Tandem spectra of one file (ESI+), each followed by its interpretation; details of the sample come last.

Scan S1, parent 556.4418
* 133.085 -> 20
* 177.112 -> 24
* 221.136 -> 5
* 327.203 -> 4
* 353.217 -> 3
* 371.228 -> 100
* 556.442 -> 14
[M+NH4]+ of C28H58O9; probably Octaethylene glycol monododecyl ether, CCCCCCCCCCCCOCCOCCOCCOCCOCCOCCOCCOCCO or a near isomer. tR 618 s.
Possible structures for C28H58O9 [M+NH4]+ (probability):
- Octaethylene glycol monododecyl ether, CCCCCCCCCCCCOCCOCCOCCOCCOCCOCCOCCOCCO: 71%
- not listed: 29%
Peaks:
- 133.085: C6H13O3+
- 177.112: C8H17O4+
- 371.228: C16H35O9+
- 556.442: C28H62NO9+ (precursor)

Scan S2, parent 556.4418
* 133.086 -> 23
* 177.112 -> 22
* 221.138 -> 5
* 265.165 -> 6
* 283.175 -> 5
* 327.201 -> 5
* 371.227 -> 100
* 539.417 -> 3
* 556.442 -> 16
[M+NH4]+ of C28H58O9; probably Octaethylene glycol monododecyl ether, CCCCCCCCCCCCOCCOCCOCCOCCOCCOCCOCCOCCO or a near isomer. tR 620 s.
Possible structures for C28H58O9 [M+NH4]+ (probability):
- Octaethylene glycol monododecyl ether, CCCCCCCCCCCCOCCOCCOCCOCCOCCOCCOCCOCCO: 71%
- not listed: 29%
Peaks:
- 133.086: C6H13O3+
- 177.112: C8H17O4+
- 221.138: C10H21O5+
- 265.165: C12H25O6+
- 283.175: C12H27O7+
- 327.201: C14H31O8+
- 371.227: C16H35O9+
- 556.442: C28H62NO9+ (precursor)

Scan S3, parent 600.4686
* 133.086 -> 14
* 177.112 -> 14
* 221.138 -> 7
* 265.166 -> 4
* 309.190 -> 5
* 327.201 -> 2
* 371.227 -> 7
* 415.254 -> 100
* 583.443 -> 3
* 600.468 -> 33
[M+NH4]+ of C30H62O10; probably Polidocanol, CCCCCCCCCCCCOCCOCCOCCOCCOCCOCCOCCOCCOCCO or a near isomer. tR 621 s.
Possible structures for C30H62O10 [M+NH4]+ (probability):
- Polidocanol, CCCCCCCCCCCCOCCOCCOCCOCCOCCOCCOCCOCCOCCO: 85%
- not listed: 15%
Peaks:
- 133.086: C6H13O3+
- 177.112: C8H17O4+
- 221.138: C10H21O5+
- 309.190: C14H29O7+
- 371.227: C16H35O9+
- 415.254: C18H39O10+
- 600.468: C30H66NO10+ (precursor)

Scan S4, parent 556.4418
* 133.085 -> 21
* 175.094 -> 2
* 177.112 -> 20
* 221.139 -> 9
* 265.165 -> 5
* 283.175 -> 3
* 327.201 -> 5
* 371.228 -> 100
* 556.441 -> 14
[M+NH4]+ of C28H58O9; probably Octaethylene glycol monododecyl ether, CCCCCCCCCCCCOCCOCCOCCOCCOCCOCCOCCOCCO or a near isomer. tR 621 s.
Possible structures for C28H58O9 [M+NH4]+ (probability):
- Octaethylene glycol monododecyl ether, CCCCCCCCCCCCOCCOCCOCCOCCOCCOCCOCCOCCO: 71%
- not listed: 29%
Peaks:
- 133.085: C6H13O3+
- 177.112: C8H17O4+
- 221.139: C10H21O5+
- 265.165: C12H25O6+
- 327.201: C14H31O8+
- 371.228: C16H35O9+
- 556.441: C28H62NO9+ (precursor)

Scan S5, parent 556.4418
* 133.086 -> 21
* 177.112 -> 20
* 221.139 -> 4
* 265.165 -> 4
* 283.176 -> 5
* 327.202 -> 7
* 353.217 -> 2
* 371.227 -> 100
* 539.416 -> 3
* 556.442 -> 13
[M+NH4]+ of C28H58O9; probably Octaethylene glycol monododecyl ether, CCCCCCCCCCCCOCCOCCOCCOCCOCCOCCOCCOCCO or a near isomer. tR 622 s.
Possible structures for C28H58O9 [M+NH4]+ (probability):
- Octaethylene glycol monododecyl ether, CCCCCCCCCCCCOCCOCCOCCOCCOCCOCCOCCOCCO: 71%
- not listed: 29%
Peaks:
- 133.086: C6H13O3+
- 177.112: C8H17O4+
- 221.139: C10H21O5+
- 265.165: C12H25O6+
- 283.176: C12H27O7+
- 327.202: C14H31O8+
- 371.227: C16H35O9+
- 556.442: C28H62NO9+ (precursor)

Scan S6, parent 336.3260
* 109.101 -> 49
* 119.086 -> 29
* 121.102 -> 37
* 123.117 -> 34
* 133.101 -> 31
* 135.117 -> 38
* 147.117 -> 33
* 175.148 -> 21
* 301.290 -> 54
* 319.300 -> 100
Tentatively the lipid FA 22:2 amide (C22H41NO, [M+H]+). tR 624 s.
Peaks:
- 109.101: C8H13+
- 119.086: C9H11+
- 121.102: C9H13+
- 123.117: C9H15+
- 133.101: C10H13+
- 135.117: C10H15+
- 147.117: C11H15+
- 175.148: C13H19+
- 301.290: C22H37+ (loss of H2O + NH3)
- 319.300: C22H39O+ (loss of NH3)

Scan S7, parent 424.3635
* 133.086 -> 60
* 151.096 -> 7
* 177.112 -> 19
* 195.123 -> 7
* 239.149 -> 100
[M+NH4]+ of C22H46O6; probably Laureth-5, CCCCCCCCCCCCOCCOCCOCCOCCOCCO or a near isomer. tR 626 s.
Possible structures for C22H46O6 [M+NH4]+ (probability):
- Laureth-5, CCCCCCCCCCCCOCCOCCOCCOCCOCCO: 44%
- CCCCCCCCCCC(C)OCCOCCOCCOCCOCCO: 17%
- CCCCCCCCCC(CC)OCCOCCOCCOCCOCCO: 4%
- CCCCCCCC(CCCC)OCCOCCOCCOCCOCCO: 3%
- not listed: 32%
Peaks:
- 151.096: C6H15O4+
- 195.123: C8H19O5+
- 239.149: C10H23O6+

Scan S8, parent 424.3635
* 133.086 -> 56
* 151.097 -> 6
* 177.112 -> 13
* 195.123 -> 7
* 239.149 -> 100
[M+NH4]+ of C22H46O6; probably Laureth-5, CCCCCCCCCCCCOCCOCCOCCOCCOCCO or a near isomer. tR 628 s.
Possible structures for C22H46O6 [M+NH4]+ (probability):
- Laureth-5, CCCCCCCCCCCCOCCOCCOCCOCCOCCO: 44%
- CCCCCCCCCCC(C)OCCOCCOCCOCCOCCO: 17%
- CCCCCCCCCC(CC)OCCOCCOCCOCCOCCO: 4%
- CCCCCCCC(CCCC)OCCOCCOCCOCCOCCO: 3%
- not listed: 32%
Peaks:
- 151.097: C6H15O4+
- 195.123: C8H19O5+
- 239.149: C10H23O6+

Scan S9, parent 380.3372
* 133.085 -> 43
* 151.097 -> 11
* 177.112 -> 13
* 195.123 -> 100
Tentatively 3,6,9,12-Tetraoxatetracosan-1-ol, CCCCCCCCCCCCOCCOCCOCCOCCO or a related isomer (C20H42O5, [M+NH4]+). tR 628 s.
Possible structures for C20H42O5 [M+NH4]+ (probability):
- 3,6,9,12-Tetraoxatetracosan-1-ol, CCCCCCCCCCCCOCCOCCOCCOCCO: 57%
- 2-[2-[2-[2-(5-methylundecoxy)ethoxy]ethoxy]ethoxy]ethanol, CCCCCCC(C)CCCCOCCOCCOCCOCCO: 6%
- 2-[2-[2-[2-(3-methylundecoxy)ethoxy]ethoxy]ethoxy]ethanol, CCCCCCCCC(C)CCOCCOCCOCCOCCO: 5%
- 2-[2-[2-[2-(10-methylundecoxy)ethoxy]ethoxy]ethoxy]ethanol, CC(C)CCCCCCCCCOCCOCCOCCOCCO: 4%
- not listed: 28%
Peaks:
- 151.097: C6H15O4+
- 195.123: C8H19O5+

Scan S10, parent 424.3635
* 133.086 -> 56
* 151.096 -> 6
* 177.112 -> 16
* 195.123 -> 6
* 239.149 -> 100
[M+NH4]+ of C22H46O6; probably Laureth-5, CCCCCCCCCCCCOCCOCCOCCOCCOCCO or a near isomer. tR 629 s.
Possible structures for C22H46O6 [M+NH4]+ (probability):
- Laureth-5, CCCCCCCCCCCCOCCOCCOCCOCCOCCO: 44%
- CCCCCCCCCCC(C)OCCOCCOCCOCCOCCO: 17%
- CCCCCCCCCC(CC)OCCOCCOCCOCCOCCO: 4%
- CCCCCCCC(CCCC)OCCOCCOCCOCCOCCO: 3%
- not listed: 32%
Peaks:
- 151.096: C6H15O4+
- 195.123: C8H19O5+
- 239.149: C10H23O6+

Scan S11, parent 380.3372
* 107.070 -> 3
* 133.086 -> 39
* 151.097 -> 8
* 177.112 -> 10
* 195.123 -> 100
Tentatively 3,6,9,12-Tetraoxatetracosan-1-ol, CCCCCCCCCCCCOCCOCCOCCOCCO or a related isomer (C20H42O5, [M+NH4]+). tR 629 s.
Possible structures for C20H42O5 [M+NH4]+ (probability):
- 3,6,9,12-Tetraoxatetracosan-1-ol, CCCCCCCCCCCCOCCOCCOCCOCCO: 57%
- 2-[2-[2-[2-(5-methylundecoxy)ethoxy]ethoxy]ethoxy]ethanol, CCCCCCC(C)CCCCOCCOCCOCCOCCO: 6%
- 2-[2-[2-[2-(3-methylundecoxy)ethoxy]ethoxy]ethoxy]ethanol, CCCCCCCCC(C)CCOCCOCCOCCOCCO: 5%
- 2-[2-[2-[2-(10-methylundecoxy)ethoxy]ethoxy]ethoxy]ethanol, CC(C)CCCCCCCCCOCCOCCOCCOCCO: 4%
- not listed: 28%
Peaks:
- 151.097: C6H15O4+
- 195.123: C8H19O5+

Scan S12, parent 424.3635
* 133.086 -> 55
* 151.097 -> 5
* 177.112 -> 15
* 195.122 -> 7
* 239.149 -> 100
[M+NH4]+ of C22H46O6; probably Laureth-5, CCCCCCCCCCCCOCCOCCOCCOCCOCCO or a near isomer. tR 631 s.
Possible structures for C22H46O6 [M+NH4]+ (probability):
- Laureth-5, CCCCCCCCCCCCOCCOCCOCCOCCOCCO: 44%
- CCCCCCCCCCC(C)OCCOCCOCCOCCOCCO: 17%
- CCCCCCCCCC(CC)OCCOCCOCCOCCOCCO: 4%
- CCCCCCCC(CCCC)OCCOCCOCCOCCOCCO: 3%
- not listed: 32%
Peaks:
- 151.097: C6H15O4+
- 195.122: C8H19O5+
- 239.149: C10H23O6+

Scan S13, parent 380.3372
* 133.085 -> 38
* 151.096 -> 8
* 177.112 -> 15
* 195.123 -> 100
Tentatively 3,6,9,12-Tetraoxatetracosan-1-ol, CCCCCCCCCCCCOCCOCCOCCOCCO or a related isomer (C20H42O5, [M+NH4]+). tR 631 s.
Possible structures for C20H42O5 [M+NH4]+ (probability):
- 3,6,9,12-Tetraoxatetracosan-1-ol, CCCCCCCCCCCCOCCOCCOCCOCCO: 56%
- 2-[2-[2-[2-(5-methylundecoxy)ethoxy]ethoxy]ethoxy]ethanol, CCCCCCC(C)CCCCOCCOCCOCCOCCO: 6%
- 2-[2-[2-[2-(3-methylundecoxy)ethoxy]ethoxy]ethoxy]ethanol, CCCCCCCCC(C)CCOCCOCCOCCOCCO: 5%
- 2-[2-[2-[2-(10-methylundecoxy)ethoxy]ethoxy]ethoxy]ethanol, CC(C)CCCCCCCCCOCCOCCOCCOCCO: 4%
- not listed: 29%
Peaks:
- 151.096: C6H15O4+
- 195.123: C8H19O5+

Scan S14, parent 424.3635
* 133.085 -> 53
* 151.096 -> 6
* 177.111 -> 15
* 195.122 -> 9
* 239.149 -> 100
[M+NH4]+ of C22H46O6; probably Laureth-5, CCCCCCCCCCCCOCCOCCOCCOCCOCCO or a near isomer. tR 632 s.
Possible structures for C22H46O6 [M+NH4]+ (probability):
- Laureth-5, CCCCCCCCCCCCOCCOCCOCCOCCOCCO: 44%
- CCCCCCCCCCC(C)OCCOCCOCCOCCOCCO: 17%
- CCCCCCCCCC(CC)OCCOCCOCCOCCOCCO: 4%
- CCCCCCCC(CCCC)OCCOCCOCCOCCOCCO: 3%
- not listed: 32%
Peaks:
- 151.096: C6H15O4+
- 195.122: C8H19O5+
- 239.149: C10H23O6+

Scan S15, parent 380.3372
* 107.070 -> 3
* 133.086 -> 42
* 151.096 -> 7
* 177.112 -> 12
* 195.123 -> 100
Tentatively 3,6,9,12-Tetraoxatetracosan-1-ol, CCCCCCCCCCCCOCCOCCOCCOCCO or a related isomer (C20H42O5, [M+NH4]+). tR 632 s.
Possible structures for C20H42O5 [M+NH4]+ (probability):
- 3,6,9,12-Tetraoxatetracosan-1-ol, CCCCCCCCCCCCOCCOCCOCCOCCO: 57%
- 2-[2-[2-[2-(5-methylundecoxy)ethoxy]ethoxy]ethoxy]ethanol, CCCCCCC(C)CCCCOCCOCCOCCOCCO: 6%
- 2-[2-[2-[2-(3-methylundecoxy)ethoxy]ethoxy]ethoxy]ethanol, CCCCCCCCC(C)CCOCCOCCOCCOCCO: 5%
- 2-[2-[2-[2-(10-methylundecoxy)ethoxy]ethoxy]ethoxy]ethanol, CC(C)CCCCCCCCCOCCOCCOCCOCCO: 4%
- not listed: 28%
Peaks:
- 151.096: C6H15O4+
- 195.123: C8H19O5+

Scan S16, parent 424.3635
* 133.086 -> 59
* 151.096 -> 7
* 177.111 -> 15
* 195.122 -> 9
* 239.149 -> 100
[M+NH4]+ of C22H46O6; probably Laureth-5, CCCCCCCCCCCCOCCOCCOCCOCCOCCO or a near isomer. Likely class: Organooxygen compounds. tR 634 s.
Possible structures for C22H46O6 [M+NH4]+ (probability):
- Laureth-5, CCCCCCCCCCCCOCCOCCOCCOCCOCCO: 44%
- CCCCCCCCCCC(C)OCCOCCOCCOCCOCCO: 17%
- CCCCCCCCCC(CC)OCCOCCOCCOCCOCCO: 4%
- CCCCCCCC(CCCC)OCCOCCOCCOCCOCCO: 3%
- not listed: 32%
Peaks:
- 151.096: C6H15O4+
- 195.122: C8H19O5+
- 239.149: C10H23O6+

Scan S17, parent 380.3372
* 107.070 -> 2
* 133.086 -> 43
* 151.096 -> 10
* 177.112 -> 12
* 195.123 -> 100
Tentatively 3,6,9,12-Tetraoxatetracosan-1-ol, CCCCCCCCCCCCOCCOCCOCCOCCO or a related isomer (C20H42O5, [M+NH4]+). Likely class: Organooxygen compounds. tR 634 s.
Possible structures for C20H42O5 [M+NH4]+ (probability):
- 3,6,9,12-Tetraoxatetracosan-1-ol, CCCCCCCCCCCCOCCOCCOCCOCCO: 57%
- 2-[2-[2-[2-(5-methylundecoxy)ethoxy]ethoxy]ethoxy]ethanol, CCCCCCC(C)CCCCOCCOCCOCCOCCO: 6%
- 2-[2-[2-[2-(3-methylundecoxy)ethoxy]ethoxy]ethoxy]ethanol, CCCCCCCCC(C)CCOCCOCCOCCOCCO: 5%
- 2-[2-[2-[2-(10-methylundecoxy)ethoxy]ethoxy]ethoxy]ethanol, CC(C)CCCCCCCCCOCCOCCOCCOCCO: 4%
- not listed: 28%
Peaks:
- 151.096: C6H15O4+
- 195.123: C8H19O5+

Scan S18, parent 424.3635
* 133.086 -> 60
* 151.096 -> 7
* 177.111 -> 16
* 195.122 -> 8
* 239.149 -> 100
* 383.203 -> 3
[M+NH4]+ of C22H46O6; probably Laureth-5, CCCCCCCCCCCCOCCOCCOCCOCCOCCO or a near isomer. Likely class: Organooxygen compounds. tR 635 s.
Possible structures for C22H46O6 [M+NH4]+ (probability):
- Laureth-5, CCCCCCCCCCCCOCCOCCOCCOCCOCCO: 44%
- CCCCCCCCCCC(C)OCCOCCOCCOCCOCCO: 17%
- CCCCCCCCCC(CC)OCCOCCOCCOCCOCCO: 4%
- CCCCCCCC(CCCC)OCCOCCOCCOCCOCCO: 3%
- not listed: 32%
Peaks:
- 151.096: C6H15O4+
- 195.122: C8H19O5+
- 239.149: C10H23O6+

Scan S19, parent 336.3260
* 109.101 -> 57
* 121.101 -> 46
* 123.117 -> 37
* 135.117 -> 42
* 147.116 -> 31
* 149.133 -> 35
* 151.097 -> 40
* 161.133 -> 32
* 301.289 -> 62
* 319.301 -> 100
Tentatively the lipid FA 22:2 amide (C22H41NO, [M+H]+). tR 637 s.
Peaks:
- 109.101: C8H13+
- 121.101: C9H13+
- 123.117: C9H15+
- 135.117: C10H15+
- 147.116: C11H15+
- 149.133: C11H17+
- 161.133: C12H17+
- 301.289: C22H37+ (loss of H2O + NH3)
- 319.301: C22H39O+ (loss of NH3)

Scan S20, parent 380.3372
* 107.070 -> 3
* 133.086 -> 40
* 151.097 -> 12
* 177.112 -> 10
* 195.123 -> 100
Tentatively 3,6,9,12-Tetraoxatetracosan-1-ol, CCCCCCCCCCCCOCCOCCOCCOCCO or a related isomer (C20H42O5, [M+NH4]+). Likely class: Organooxygen compounds. tR 637 s.
Possible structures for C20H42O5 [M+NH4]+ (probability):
- 3,6,9,12-Tetraoxatetracosan-1-ol, CCCCCCCCCCCCOCCOCCOCCOCCO: 57%
- 2-[2-[2-[2-(5-methylundecoxy)ethoxy]ethoxy]ethoxy]ethanol, CCCCCCC(C)CCCCOCCOCCOCCOCCO: 6%
- 2-[2-[2-[2-(3-methylundecoxy)ethoxy]ethoxy]ethoxy]ethanol, CCCCCCCCC(C)CCOCCOCCOCCOCCO: 5%
- 2-[2-[2-[2-(10-methylundecoxy)ethoxy]ethoxy]ethoxy]ethanol, CC(C)CCCCCCCCCOCCOCCOCCOCCO: 4%
- not listed: 28%
Peaks:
- 151.097: C6H15O4+
- 195.123: C8H19O5+

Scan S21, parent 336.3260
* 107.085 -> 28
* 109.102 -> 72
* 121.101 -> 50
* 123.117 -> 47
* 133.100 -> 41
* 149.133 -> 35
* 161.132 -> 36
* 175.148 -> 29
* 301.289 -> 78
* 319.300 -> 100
Tentatively the lipid FA 22:2 amide (C22H41NO, [M+H]+). tR 641 s.
Peaks:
- 107.085: C8H11+
- 109.102: C8H13+
- 121.101: C9H13+
- 123.117: C9H15+
- 133.100: C10H13+
- 149.133: C11H17+
- 161.132: C12H17+
- 175.148: C13H19+
- 301.289: C22H37+ (loss of H2O + NH3)
- 319.300: C22H39O+ (loss of NH3)

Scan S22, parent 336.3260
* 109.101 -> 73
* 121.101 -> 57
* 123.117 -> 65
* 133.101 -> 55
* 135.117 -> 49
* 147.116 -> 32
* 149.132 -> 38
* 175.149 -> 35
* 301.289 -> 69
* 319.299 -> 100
Tentatively the lipid FA 22:2 amide (C22H41NO, [M+H]+). tR 642 s.
Peaks:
- 109.101: C8H13+
- 121.101: C9H13+
- 123.117: C9H15+
- 133.101: C10H13+
- 135.117: C10H15+
- 147.116: C11H15+
- 149.132: C11H17+
- 301.289: C22H37+ (loss of H2O + NH3)
- 319.299: C22H39O+ (loss of NH3)

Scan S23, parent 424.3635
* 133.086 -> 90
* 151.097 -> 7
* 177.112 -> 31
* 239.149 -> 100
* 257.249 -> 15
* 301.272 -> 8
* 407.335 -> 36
[M+NH4]+ of C22H46O6; probably Laureth-5, CCCCCCCCCCCCOCCOCCOCCOCCOCCO or a near isomer. tR 644 s.
Possible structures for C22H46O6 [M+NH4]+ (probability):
- Laureth-5, CCCCCCCCCCCCOCCOCCOCCOCCOCCO: 79%
- not listed: 21%
Peaks:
- 151.097: C6H15O4+
- 239.149: C10H23O6+
- 407.335: C22H47O6+ (loss of NH3)

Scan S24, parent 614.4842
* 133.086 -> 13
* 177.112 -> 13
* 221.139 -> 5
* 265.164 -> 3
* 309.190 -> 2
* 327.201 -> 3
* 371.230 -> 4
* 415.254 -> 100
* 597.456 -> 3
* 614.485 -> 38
Likely formula C31H64O10 ([M+NH4]+, ion C31H68NO10+). tR 653 s.
Possible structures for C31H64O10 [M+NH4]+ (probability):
- CCCCCCCCCCCCCOCCOCCOCCOCCOCCOCCOCCOCCOCCO: 5%
- CCCCCCCC(CCCCC)OCCOCCOCCOCCOCCOCCOCCOCCOCCO: 5%
- CCCCCCCCCCCC(C)OCCOCCOCCOCCOCCOCCOCCOCCOCCO (in silico): 3%
- not listed: 87%
Peaks:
- 133.086: C6H13O3+
- 177.112: C8H17O4+
- 221.139: C10H21O5+
- 415.254: C18H39O10+
- 614.485: C31H68NO10+ (precursor)

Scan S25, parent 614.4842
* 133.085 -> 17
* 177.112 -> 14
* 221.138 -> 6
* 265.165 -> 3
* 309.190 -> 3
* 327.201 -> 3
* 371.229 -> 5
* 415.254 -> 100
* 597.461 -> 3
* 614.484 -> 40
Likely formula C31H64O10 ([M+NH4]+, ion C31H68NO10+). tR 655 s.
Possible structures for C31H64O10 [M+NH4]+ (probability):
- CCCCCCCCCCCCCOCCOCCOCCOCCOCCOCCOCCOCCOCCO: 5%
- CCCCCCCC(CCCCC)OCCOCCOCCOCCOCCOCCOCCOCCOCCO: 5%
- CCCCCCCCCCCC(C)OCCOCCOCCOCCOCCOCCOCCOCCOCCO (in silico): 3%
- not listed: 87%
Peaks:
- 133.085: C6H13O3+
- 177.112: C8H17O4+
- 221.138: C10H21O5+
- 371.229: C16H35O9+
- 415.254: C18H39O10+
- 614.484: C31H68NO10+ (precursor)

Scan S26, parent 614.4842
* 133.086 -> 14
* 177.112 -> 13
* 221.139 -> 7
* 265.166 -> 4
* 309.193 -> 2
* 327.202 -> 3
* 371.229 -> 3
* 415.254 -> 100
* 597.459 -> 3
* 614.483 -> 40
Likely formula C31H64O10 ([M+NH4]+, ion C31H68NO10+). tR 656 s.
Possible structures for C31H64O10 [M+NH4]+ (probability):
- CCCCCCCCCCCCCOCCOCCOCCOCCOCCOCCOCCOCCOCCO: 5%
- CCCCCCCC(CCCCC)OCCOCCOCCOCCOCCOCCOCCOCCOCCO: 5%
- CCCCCCCCCCCC(C)OCCOCCOCCOCCOCCOCCOCCOCCOCCO (in silico): 3%
- not listed: 87%
Peaks:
- 133.086: C6H13O3+
- 177.112: C8H17O4+
- 221.139: C10H21O5+
- 415.254: C18H39O10+
- 614.483: C31H68NO10+ (precursor)

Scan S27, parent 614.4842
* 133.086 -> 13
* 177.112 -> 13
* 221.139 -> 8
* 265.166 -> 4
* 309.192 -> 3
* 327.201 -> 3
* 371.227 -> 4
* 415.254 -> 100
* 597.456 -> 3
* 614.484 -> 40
Likely formula C31H64O10 ([M+NH4]+, ion C31H68NO10+). tR 658 s.
Possible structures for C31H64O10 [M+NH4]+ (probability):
- CCCCCCCCCCCCCOCCOCCOCCOCCOCCOCCOCCOCCOCCO: 5%
- CCCCCCCC(CCCCC)OCCOCCOCCOCCOCCOCCOCCOCCOCCO: 5%
- CCCCCCCCCCCC(C)OCCOCCOCCOCCOCCOCCOCCOCCOCCO (in silico): 3%
- not listed: 87%
Peaks:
- 133.086: C6H13O3+
- 177.112: C8H17O4+
- 221.139: C10H21O5+
- 371.227: C16H35O9+
- 415.254: C18H39O10+
- 614.484: C31H68NO10+ (precursor)

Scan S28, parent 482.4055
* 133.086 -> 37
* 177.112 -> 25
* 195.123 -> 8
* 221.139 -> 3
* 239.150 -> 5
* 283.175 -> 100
Likely formula C25H52O7 ([M+NH4]+, ion C25H56NO7+). tR 660 s.
Possible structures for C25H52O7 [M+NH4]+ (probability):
- CCCCCCCCCCCCCOCCOCCOCCOCCOCCOCCO: 24%
- CCCCCCCCCCCC(C)OCCOCCOCCOCCOCCOCCO (in silico): 8%
- not listed: 68%
Peaks:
- 195.123: C8H19O5+
- 283.175: C12H27O7+

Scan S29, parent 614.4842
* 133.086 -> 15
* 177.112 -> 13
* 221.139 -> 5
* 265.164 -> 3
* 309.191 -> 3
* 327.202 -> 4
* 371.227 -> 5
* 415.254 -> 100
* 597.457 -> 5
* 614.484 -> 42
Likely formula C31H64O10 ([M+NH4]+, ion C31H68NO10+). tR 661 s.
Possible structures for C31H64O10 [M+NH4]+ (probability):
- CCCCCCCCCCCCCOCCOCCOCCOCCOCCOCCOCCOCCOCCO: 5%
- CCCCCCCC(CCCCC)OCCOCCOCCOCCOCCOCCOCCOCCOCCO: 5%
- CCCCCCCCCCCC(C)OCCOCCOCCOCCOCCOCCOCCOCCOCCO (in silico): 3%
- not listed: 87%
Peaks:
- 133.086: C6H13O3+
- 177.112: C8H17O4+
- 221.139: C10H21O5+
- 371.227: C16H35O9+
- 415.254: C18H39O10+
- 597.457: C31H65O10+ (loss of NH3)
- 614.484: C31H68NO10+ (precursor)

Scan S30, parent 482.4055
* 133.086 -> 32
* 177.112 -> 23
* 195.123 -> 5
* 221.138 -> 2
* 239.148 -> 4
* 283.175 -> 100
Likely formula C25H52O7 ([M+NH4]+, ion C25H56NO7+). tR 662 s.
Possible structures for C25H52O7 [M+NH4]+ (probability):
- CCCCCCCCCCCCCOCCOCCOCCOCCOCCOCCO: 24%
- CCCCCCCCCCCC(C)OCCOCCOCCOCCOCCOCCO (in silico): 8%
- not listed: 68%
Peaks:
- 195.123: C8H19O5+
- 239.148: C10H23O6+
- 283.175: C12H27O7+

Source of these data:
Species: Streptomyces sp. MBT84
Acquired on: Shimadzu 9030 QTOF mass spectrometer
Material: agar culture extract
Time: 5 days
Medium: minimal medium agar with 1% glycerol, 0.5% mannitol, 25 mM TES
Treatment: catechol
Dose: 100 µM
Title: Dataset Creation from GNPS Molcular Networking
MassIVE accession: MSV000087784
